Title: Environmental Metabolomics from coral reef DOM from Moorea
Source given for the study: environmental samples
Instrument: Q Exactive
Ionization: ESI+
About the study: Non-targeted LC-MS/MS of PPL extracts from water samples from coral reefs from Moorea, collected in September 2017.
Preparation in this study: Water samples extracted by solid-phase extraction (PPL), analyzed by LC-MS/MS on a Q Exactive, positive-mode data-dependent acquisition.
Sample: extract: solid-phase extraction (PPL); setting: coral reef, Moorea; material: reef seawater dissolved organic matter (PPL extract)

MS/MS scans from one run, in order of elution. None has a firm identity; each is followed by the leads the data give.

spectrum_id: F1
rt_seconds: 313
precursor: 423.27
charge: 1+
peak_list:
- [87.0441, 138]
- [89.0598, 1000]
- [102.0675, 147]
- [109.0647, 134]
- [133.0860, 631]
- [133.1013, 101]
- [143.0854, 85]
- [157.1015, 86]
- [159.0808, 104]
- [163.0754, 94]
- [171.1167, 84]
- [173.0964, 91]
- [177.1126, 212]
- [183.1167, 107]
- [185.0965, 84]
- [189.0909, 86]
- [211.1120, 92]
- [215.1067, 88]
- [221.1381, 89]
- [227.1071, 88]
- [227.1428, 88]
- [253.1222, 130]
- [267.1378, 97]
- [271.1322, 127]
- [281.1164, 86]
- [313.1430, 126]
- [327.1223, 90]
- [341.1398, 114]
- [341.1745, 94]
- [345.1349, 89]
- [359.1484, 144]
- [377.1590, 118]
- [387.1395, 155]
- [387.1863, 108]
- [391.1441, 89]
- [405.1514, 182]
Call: Fragments with one fitting formula: 171.1167 C13H15+, 157.1015 C12H13+, 143.0854 C11H11+, 133.1013 C10H13+, 133.0860 C6H13O3+, 109.0647 C7H9O+, 89.0598 C4H9O2+, 87.0441 C4H7O2+. Often a marker: 133.0860 (polyethylene glycol unit), 89.0598 (polyethylene glycol unit); isomers are possible. Formula: undetermined. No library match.

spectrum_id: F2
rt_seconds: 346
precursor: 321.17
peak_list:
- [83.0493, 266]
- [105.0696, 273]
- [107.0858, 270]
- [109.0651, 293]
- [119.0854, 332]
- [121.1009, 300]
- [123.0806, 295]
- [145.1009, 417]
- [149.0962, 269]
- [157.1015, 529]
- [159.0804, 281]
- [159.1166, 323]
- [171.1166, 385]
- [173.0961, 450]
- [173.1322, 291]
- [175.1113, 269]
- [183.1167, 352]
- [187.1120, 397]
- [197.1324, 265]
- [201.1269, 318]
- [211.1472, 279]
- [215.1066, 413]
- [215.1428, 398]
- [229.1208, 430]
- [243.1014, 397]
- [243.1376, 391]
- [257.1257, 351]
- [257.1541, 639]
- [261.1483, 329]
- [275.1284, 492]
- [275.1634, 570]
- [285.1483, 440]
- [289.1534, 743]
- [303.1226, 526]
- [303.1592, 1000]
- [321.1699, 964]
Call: Fragments with one fitting formula: 173.1322 C13H17+, 171.1166 C13H15+, 159.1166 C12H15+, 157.1015 C12H13+, 149.0962 C10H13O+, 145.1009 C11H13+, 123.0806 C8H11O+, 121.1009 C9H13+, 119.0854 C9H11+, 109.0651 C7H9O+, 107.0858 C8H11+, 105.0696 C8H9+, 83.0493 C5H7O+. Formula: undetermined. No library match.

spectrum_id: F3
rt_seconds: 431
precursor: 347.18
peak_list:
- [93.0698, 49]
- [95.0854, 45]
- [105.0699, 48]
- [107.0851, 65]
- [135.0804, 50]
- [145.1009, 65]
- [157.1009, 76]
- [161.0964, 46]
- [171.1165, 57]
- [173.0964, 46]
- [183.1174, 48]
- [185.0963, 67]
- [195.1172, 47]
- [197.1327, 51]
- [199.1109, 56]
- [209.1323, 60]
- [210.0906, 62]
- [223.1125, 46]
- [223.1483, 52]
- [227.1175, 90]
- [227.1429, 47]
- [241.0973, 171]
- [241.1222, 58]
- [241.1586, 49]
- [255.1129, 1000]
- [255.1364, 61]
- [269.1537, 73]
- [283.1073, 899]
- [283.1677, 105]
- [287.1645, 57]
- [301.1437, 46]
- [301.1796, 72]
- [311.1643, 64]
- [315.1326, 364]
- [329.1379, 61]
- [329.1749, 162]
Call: Fragments with one fitting formula: 171.1165 C13H15+, 157.1009 C12H13+, 145.1009 C11H13+, 135.0804 C9H11O+, 107.0851 C8H11+. Formula: undetermined. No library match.
